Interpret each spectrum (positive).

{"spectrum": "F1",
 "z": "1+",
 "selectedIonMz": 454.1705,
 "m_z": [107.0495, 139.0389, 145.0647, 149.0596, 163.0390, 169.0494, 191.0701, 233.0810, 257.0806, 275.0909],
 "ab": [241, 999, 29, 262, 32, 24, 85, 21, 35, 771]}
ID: [M+NH4]+ of C21H24O10; probably OCC1OC(Oc2cc(O)c3c(c2)OC(c2ccc(O)cc2)C(O)C3)C(O)C(O)C1O or a near isomer. Likely class: Flavonoids. Retention time: 0.9 min.
Candidates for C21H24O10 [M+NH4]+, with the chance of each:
  OCC1OC(Oc2cc(O)c3c(c2)OC(c2ccc(O)cc2)C(O)C3)C(O)C(O)C1O 0.25
  O=C(Cc1ccc(O)cc1)Cc1c(O)cc(O)cc1OC1OC(CO)C(O)C(O)C1O 0.04
  not listed 0.71
Peak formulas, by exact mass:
  m/z 107.0495 C7H7O+
  m/z 139.0389 C7H7O3+
  m/z 149.0596 C9H9O2+
  m/z 191.0701 C11H11O3+
  m/z 275.0909 C15H15O5+

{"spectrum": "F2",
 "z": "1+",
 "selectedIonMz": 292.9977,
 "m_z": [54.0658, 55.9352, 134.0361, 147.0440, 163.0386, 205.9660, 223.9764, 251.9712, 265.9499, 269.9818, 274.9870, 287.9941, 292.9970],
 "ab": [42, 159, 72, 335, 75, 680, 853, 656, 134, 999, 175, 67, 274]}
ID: Likely inorganic or metal-containing ion. Retention time: 1.0 min.

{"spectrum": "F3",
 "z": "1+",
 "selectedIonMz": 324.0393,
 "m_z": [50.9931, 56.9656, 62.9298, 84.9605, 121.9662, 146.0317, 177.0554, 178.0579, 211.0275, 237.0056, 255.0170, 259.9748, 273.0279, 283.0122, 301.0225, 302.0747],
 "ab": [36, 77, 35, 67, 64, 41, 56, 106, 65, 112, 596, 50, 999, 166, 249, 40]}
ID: Likely metal adduct ion. Retention time: 1.0 min.

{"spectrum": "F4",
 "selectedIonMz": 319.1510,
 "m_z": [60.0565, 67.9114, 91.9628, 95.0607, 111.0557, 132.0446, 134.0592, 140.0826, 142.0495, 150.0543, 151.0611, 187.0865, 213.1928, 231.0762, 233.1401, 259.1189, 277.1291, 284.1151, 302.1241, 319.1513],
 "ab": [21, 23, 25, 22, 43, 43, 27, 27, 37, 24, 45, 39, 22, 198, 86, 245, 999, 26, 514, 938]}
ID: Tentative composition C14H19N6O3+. This scan alone may not settle the call. Retention time: 0.9 min.
Peak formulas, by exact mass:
  m/z 111.0557 C5H7N2O+
  m/z 132.0446 C8H6NO+
  m/z 151.0611 C6H7N4O+
  m/z 231.0762 C12H11N2O3+ (C2H8N4 lost)
  m/z 233.1401 C12H17N4O+ (C2H2N2O2 lost)
  m/z 259.1189 C13H15N4O2+ (CH4N2O lost)
  m/z 277.1291 C13H17N4O3+ (CH2N2 lost)
  m/z 302.1241 C14H16N5O3+ (NH3 lost)
  m/z 319.1513 precursor

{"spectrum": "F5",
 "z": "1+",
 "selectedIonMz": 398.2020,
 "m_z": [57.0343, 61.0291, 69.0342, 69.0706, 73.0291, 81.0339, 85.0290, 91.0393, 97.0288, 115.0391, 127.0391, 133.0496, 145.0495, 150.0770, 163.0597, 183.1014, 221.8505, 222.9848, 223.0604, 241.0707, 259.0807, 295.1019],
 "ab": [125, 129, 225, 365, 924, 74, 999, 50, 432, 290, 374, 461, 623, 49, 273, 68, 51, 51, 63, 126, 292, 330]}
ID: [M+NH4]+ of C16H28O10; a weak lead is C=C(C)CCOC1OC(COC2OCC(O)C(O)C2O)C(O)C(O)C1O or something close to it. Likely class: Fatty Acyls. Retention time: 1.0 min.
Peak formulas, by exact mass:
  m/z 57.0343 C3H5O+
  m/z 61.0291 C2H5O2+
  m/z 69.0342 C4H5O+
  m/z 69.0706 C5H9+
  m/z 73.0291 C3H5O2+
  m/z 81.0339 C5H5O+
  m/z 85.0290 C4H5O2+
  m/z 91.0393 C3H7O3+
  m/z 97.0288 C5H5O2+
  m/z 115.0391 C5H7O3+
  m/z 127.0391 C6H7O3+
  m/z 133.0496 C5H9O4+
  m/z 145.0495 C6H9O4+
  m/z 150.0770 C5H12NO4+
  m/z 163.0597 C6H11O5+
  m/z 183.1014 C10H15O3+
  m/z 295.1019 C11H19O9+

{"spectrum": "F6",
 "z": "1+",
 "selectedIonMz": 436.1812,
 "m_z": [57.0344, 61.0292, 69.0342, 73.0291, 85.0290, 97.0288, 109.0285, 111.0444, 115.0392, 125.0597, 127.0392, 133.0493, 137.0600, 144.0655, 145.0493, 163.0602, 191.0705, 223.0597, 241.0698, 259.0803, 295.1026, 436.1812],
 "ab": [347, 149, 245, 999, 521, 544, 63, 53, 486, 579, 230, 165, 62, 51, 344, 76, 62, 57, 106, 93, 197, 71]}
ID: [M+NH4]+ of C18H26O11; a weak lead is guaiacol-GX, COc1ccccc1OC1OC(COC2OCC(O)C(O)C2O)C(O)C(O)C1O or something close to it. Likely class: Organooxygen compounds. Retention time: 1.0 min.
Candidates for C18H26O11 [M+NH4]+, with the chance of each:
  guaiacol-GX, COc1ccccc1OC1OC(COC2OCC(O)C(O)C2O)C(O)C(O)C1O 0.26
  not listed 0.74
Peak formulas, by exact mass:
  m/z 57.0344 C3H5O+
  m/z 61.0292 C2H5O2+
  m/z 69.0342 C4H5O+
  m/z 73.0291 C3H5O2+
  m/z 85.0290 C4H5O2+
  m/z 97.0288 C5H5O2+
  m/z 109.0285 C6H5O2+
  m/z 111.0444 C6H7O2+
  m/z 115.0392 C5H7O3+
  m/z 125.0597 C7H9O2+
  m/z 127.0392 C6H7O3+
  m/z 133.0493 C5H9O4+
  m/z 137.0600 C8H9O2+
  m/z 145.0493 C6H9O4+
  m/z 163.0602 C6H11O5+
  m/z 191.0705 C11H11O3+
  m/z 223.0597 C11H11O5+
  m/z 241.0698 C11H13O6+
  m/z 259.0803 C11H15O7+
  m/z 295.1026 C11H19O9+
  m/z 436.1812 precursor

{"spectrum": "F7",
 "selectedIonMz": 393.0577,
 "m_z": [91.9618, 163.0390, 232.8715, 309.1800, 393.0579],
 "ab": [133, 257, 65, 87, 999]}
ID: Tentative composition C16H18KO9+. This ion alone may not settle the call. Retention time: 0.9 min.

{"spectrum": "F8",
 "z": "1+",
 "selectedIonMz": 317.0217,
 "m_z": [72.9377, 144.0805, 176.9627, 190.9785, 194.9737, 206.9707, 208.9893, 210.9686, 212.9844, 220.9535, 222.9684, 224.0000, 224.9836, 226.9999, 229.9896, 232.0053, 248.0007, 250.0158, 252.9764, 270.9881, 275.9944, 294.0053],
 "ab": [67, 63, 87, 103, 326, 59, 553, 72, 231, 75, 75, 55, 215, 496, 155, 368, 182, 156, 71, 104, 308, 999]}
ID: Reads as iron adduct ion (FeC13H13N2O4+). Retention time: 1.0 min.

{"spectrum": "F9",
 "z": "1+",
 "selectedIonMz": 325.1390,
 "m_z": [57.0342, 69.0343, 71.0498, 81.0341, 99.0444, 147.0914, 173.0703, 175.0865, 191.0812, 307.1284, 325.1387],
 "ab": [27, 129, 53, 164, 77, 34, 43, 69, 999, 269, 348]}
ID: [M+H]+ of C15H20N2O6, probably Quinoxalinedione + 2Methyl +, Cc1cc2[nH]c(=O)c(=O)n(CC(O)C(O)C(O)CO)c2cc1C. Retention time: 1.0 min.
Candidates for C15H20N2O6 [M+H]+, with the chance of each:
  Quinoxalinedione + 2Methyl +, Cc1cc2[nH]c(=O)c(=O)n(CC(O)C(O)C(O)CO)c2cc1C 0.84
  not listed 0.16
Peak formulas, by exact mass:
  m/z 69.0343 C4H5O+
  m/z 71.0498 C4H7O+
  m/z 81.0341 C5H5O+
  m/z 99.0444 C5H7O2+
  m/z 173.0703 C10H9N2O+
  m/z 175.0865 C10H11N2O+
  m/z 191.0812 C10H11N2O2+
  m/z 307.1284 C15H19N2O5+ (H2O lost)
  m/z 325.1387 precursor

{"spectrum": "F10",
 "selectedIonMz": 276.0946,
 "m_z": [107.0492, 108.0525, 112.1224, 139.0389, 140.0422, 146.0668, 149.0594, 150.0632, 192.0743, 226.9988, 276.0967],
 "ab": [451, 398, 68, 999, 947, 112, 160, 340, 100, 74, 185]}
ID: Ion formula C15H15O5+; adduct and structure open. What was isolated is the M+1 isotope of that ion. Retention time: 1.0 min.

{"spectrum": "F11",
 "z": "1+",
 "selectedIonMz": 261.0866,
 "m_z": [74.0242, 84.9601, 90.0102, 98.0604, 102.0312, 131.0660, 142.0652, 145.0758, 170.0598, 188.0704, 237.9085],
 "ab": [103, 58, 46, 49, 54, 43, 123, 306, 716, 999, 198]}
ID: [M+H]+ of C13H12N2O4, probably O=C(O)C1Cc2c([nH]c3ccccc23)C(C(=O)O)N1. Retention time: 1.0 min.
Candidates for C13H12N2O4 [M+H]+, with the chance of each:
  O=C(O)C1Cc2c([nH]c3ccccc23)C(C(=O)O)N1 0.72
  not listed 0.28
Peak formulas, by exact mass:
  m/z 74.0242 C2H4NO2+
  m/z 98.0604 C5H8NO+
  m/z 142.0652 C10H8N+
  m/z 145.0758 C9H9N2+
  m/z 170.0598 C11H8NO+ (C2H5NO3 lost)
  m/z 188.0704 C11H10NO2+ (C2H3NO2 lost)

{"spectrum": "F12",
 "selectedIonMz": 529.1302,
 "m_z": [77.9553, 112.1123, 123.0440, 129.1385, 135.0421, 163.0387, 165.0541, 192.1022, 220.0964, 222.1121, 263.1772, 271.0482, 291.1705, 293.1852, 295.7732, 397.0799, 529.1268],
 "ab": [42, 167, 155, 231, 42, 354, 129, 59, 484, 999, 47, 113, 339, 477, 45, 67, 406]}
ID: Tentative composition C21H30KO13+. This ion alone may not settle the call. Retention time: 0.9 min.

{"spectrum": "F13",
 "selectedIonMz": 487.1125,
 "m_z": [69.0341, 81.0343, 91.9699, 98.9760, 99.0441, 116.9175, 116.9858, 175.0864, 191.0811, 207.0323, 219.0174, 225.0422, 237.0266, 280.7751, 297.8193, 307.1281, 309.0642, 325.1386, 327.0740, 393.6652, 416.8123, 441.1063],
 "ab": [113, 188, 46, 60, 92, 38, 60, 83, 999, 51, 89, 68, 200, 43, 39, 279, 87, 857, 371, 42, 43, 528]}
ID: Losses from the precursor: CH2O2 to 441.1063. Small ions: 81.0343 C5H5O+, 69.0341 C4H5O+. Ranked ion formulas (unconfirmed): C18H23N4O10S+, score 0.16. Retention time: 1.1 min.

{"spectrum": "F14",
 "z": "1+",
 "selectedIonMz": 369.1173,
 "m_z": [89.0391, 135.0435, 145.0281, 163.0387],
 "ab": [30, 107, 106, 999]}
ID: Likely formula C17H20O9 ([M+H]+, ion C17H21O9+). Retention time: 1.0 min.
Candidates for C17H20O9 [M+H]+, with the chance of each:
  Methyl chlorogenate, COC(=O)C1(O)CC(O)C(O)C(OC(=O)C=Cc2ccc(O)c(O)c2)C1 0.30
  Methyl-4-O-caffeoylquinate, COC(=O)C1(O)CC(O)C(OC(=O)C=Cc2ccc(O)c(O)c2)C(O)C1 0.11
  3-O-caffeoyl-1-methylquinic acid, COC1(C(=O)O)CC(O)C(O)C(OC(=O)C=Cc2ccc(O)c(O)c2)C1 0.07
  COC1(C(=O)O)CC(O)C(OC(=O)C=Cc2ccc(O)c(O)c2)C(O)C1 0.03
  COC1(C(=O)O)CCC(OC(=O)C=Cc2ccc(O)c(O)c2)C(O)C1O 0.03
  not listed 0.46
Peak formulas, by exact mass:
  m/z 135.0435 C8H7O2+
  m/z 145.0281 C9H5O2+
  m/z 163.0387 C9H7O3+

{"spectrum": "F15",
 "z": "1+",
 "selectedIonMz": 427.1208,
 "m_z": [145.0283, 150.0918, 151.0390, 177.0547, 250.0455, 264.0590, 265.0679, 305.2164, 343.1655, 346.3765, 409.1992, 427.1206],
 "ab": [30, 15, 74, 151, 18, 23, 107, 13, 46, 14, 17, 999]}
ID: Likely formula C17H24O11 ([M+Na]+, ion C17H24NaO11+). Retention time: 0.9 min.
Peak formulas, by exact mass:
  m/z 145.0283 C9H5O2+
  m/z 151.0390 C8H7O3+
  m/z 177.0547 C10H9O3+
  m/z 250.0455 C10H11NaO6+•
  m/z 265.0679 C11H14NaO6+
  m/z 427.1206 precursor

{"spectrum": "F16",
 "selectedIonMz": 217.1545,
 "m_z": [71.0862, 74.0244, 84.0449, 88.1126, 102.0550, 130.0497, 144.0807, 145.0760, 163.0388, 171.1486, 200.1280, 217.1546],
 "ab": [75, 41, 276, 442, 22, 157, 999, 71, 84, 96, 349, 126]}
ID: Likely formula C10H20N2O3 ([M+H]+, ion C10H21N2O3+). Likely class: Carboxylic acids and derivatives. Retention time: 1.0 min.
Candidates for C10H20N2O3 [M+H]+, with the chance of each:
  2-amino-5-oxo-5-(pentylamino)pentanoic acid, CCCCCNC(=O)CCC(N)C(=O)O 0.18
  2-amino-5-(2-methylbutylamino)-5-oxopentanoic acid, CCC(C)CNC(=O)CCC(N)C(=O)O (in silico) 0.07
  CC(C)CCNC(=O)CCC(N)C(=O)O (in silico) 0.05
  not listed 0.70
Peak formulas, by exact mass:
  m/z 71.0862 C5H11+
  m/z 74.0244 C2H4NO2+
  m/z 84.0449 C4H6NO+
  m/z 88.1126 C5H14N+
  m/z 130.0497 C5H8NO3+ (C5H13N lost)
  m/z 171.1486 C9H19N2O+ (CH2O2 lost)
  m/z 200.1280 C10H18NO3+ (NH3 lost)
  m/z 217.1546 precursor

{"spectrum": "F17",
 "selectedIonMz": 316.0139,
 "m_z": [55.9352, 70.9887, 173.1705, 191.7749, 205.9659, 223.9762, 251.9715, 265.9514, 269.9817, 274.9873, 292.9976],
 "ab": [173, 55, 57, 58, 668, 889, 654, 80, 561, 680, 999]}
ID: Likely inorganic or metal-containing ion. Retention time: 1.0 min.

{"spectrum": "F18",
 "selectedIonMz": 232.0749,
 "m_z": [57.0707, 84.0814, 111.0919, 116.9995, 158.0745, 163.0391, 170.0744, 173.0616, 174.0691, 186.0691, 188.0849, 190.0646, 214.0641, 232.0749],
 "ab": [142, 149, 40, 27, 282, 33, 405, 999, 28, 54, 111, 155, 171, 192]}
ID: [M+H]+ of C8H13N3O3S, probably 2-[(5-tert-butyl-1H-1,2,4-triazol-3-yl)sulfinyl]acetic acid, CC(C)(C)c1nc(S(=O)CC(=O)O)n[nH]1. Retention time: 0.8 min.
Candidates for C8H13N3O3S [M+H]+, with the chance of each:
  2-[(5-tert-butyl-1H-1,2,4-triazol-3-yl)sulfinyl]acetic acid, CC(C)(C)c1nc(S(=O)CC(=O)O)n[nH]1 0.77
  not listed 0.23
Peak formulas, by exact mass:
  m/z 57.0707 C4H9+
  m/z 84.0814 C5H10N+
  m/z 111.0919 C6H11N2+
  m/z 158.0745 C6H12N3S+ (C2H2O3 lost)
  m/z 170.0744 C7H12N3S+ (CH2O3 lost)
  m/z 186.0691 C7H12N3OS+ (CH2O2 lost)
  m/z 188.0849 C7H14N3OS+ (CO2 lost)
  m/z 190.0646 C6H12N3O2S+ (C2H2O lost)
  m/z 214.0641 C8H12N3O2S+ (H2O lost)
  m/z 232.0749 precursor

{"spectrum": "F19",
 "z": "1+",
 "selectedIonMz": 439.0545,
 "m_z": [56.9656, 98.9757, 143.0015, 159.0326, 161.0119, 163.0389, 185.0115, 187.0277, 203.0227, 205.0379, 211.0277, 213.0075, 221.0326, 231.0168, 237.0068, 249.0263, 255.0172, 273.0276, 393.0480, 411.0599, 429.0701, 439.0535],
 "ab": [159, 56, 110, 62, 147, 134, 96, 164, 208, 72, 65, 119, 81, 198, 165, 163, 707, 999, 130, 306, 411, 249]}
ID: Likely metal adduct ion. Retention time: 0.8 min.

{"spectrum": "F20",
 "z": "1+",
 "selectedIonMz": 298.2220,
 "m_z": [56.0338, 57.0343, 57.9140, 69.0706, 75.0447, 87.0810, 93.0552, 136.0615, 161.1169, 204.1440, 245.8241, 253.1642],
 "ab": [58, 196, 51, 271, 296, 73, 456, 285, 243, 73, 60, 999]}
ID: Tentative composition C13H32NO6+. Retention time: 0.9 min.
Peak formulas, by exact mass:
  m/z 57.0343 C3H5O+
  m/z 69.0706 C5H9+
  m/z 75.0447 C3H7O2+
  m/z 87.0810 C5H11O+
  m/z 93.0552 C3H9O3+
  m/z 161.1169 C8H17O3+
  m/z 253.1642 C11H25O6+ (C2H7N lost)

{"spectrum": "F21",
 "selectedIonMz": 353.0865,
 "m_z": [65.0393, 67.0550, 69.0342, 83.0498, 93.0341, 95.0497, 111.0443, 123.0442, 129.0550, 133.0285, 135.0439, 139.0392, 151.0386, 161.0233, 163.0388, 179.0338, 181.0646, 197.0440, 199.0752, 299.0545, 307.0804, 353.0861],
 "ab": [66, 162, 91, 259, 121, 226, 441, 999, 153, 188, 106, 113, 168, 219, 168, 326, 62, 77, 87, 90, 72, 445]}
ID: Likely formula C16H16O9 ([M+H]+, ion C16H17O9+). Retention time: 0.9 min.
Candidates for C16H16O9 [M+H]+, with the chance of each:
  Chlorogenoquinone (Not validated), O=C(C=CC1=CC(=O)C(=O)C=C1)OC1CC(O)(C(=O)O)CC(O)C1O 0.30
  not listed 0.70
Peak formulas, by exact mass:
  m/z 65.0393 C5H5+
  m/z 67.0550 C5H7+
  m/z 69.0342 C4H5O+
  m/z 83.0498 C5H7O+
  m/z 93.0341 C6H5O+
  m/z 95.0497 C6H7O+
  m/z 111.0443 C6H7O2+
  m/z 123.0442 C7H7O2+
  m/z 129.0550 C6H9O3+
  m/z 133.0285 C8H5O2+
  m/z 135.0439 C8H7O2+
  m/z 139.0392 C7H7O3+
  m/z 151.0386 C8H7O3+
  m/z 161.0233 C9H5O3+
  m/z 163.0388 C9H7O3+
  m/z 179.0338 C9H7O4+
  m/z 181.0646 C13H9O+
  m/z 197.0440 C9H9O5+
  m/z 199.0752 C13H11O2+
  m/z 299.0545 C16H11O6+ (3 H2O lost)
  m/z 307.0804 C15H15O7+ (CH2O2 lost)
  m/z 353.0861 precursor

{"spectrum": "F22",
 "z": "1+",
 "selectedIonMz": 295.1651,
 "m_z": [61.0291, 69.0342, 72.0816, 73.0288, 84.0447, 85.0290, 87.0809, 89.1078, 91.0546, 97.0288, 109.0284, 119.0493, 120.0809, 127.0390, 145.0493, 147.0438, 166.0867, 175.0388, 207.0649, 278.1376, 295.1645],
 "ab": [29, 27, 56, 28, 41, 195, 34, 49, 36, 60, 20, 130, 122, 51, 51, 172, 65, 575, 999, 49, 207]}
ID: [M+H]+ of C15H22N2O4, probably Sinapoylputrescine, COc1cc(C=CC(=O)NCCCCN)cc(OC)c1O. Retention time: 0.9 min.
Candidates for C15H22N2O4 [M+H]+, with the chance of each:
  Sinapoylputrescine, COc1cc(C=CC(=O)NCCCCN)cc(OC)c1O 0.73
  not listed 0.27
Peak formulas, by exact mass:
  m/z 72.0816 C4H10N+
  m/z 84.0447 C4H6NO+
  m/z 85.0290 C4H5O2+
  m/z 89.1078 C4H13N2+
  m/z 97.0288 C5H5O2+
  m/z 119.0493 C8H7O+
  m/z 120.0809 C8H10N+
  m/z 127.0390 C6H7O3+
  m/z 145.0493 C6H9O4+
  m/z 147.0438 C9H7O2+ coumaroyl acylium
  m/z 166.0867 C9H12NO2+
  m/z 207.0649 C11H11O4+ (C4H12N2 lost)
  m/z 278.1376 C15H20NO4+ (NH3 lost)
  m/z 295.1645 precursor

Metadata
Sample origin: Solanum tuberosum
Acquired on: Orbitrap
Sample: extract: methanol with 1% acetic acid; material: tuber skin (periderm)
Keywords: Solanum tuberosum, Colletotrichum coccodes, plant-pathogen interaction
